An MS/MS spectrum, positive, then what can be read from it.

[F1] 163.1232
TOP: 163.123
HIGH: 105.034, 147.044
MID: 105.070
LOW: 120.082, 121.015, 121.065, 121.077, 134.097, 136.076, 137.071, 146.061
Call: Best ion formula, uncertain: C10H15N2+. A better scan would help confirm this. Elutes at 86 s.

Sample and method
Source: Homo sapiens
Mass spectrometer: Q Exactive
Method: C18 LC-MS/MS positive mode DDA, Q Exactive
Treatment: peroxymonosulfate bleaching
Material: tooth crown (enamel and dentin)
Project: phase 3 300 human teeth samples
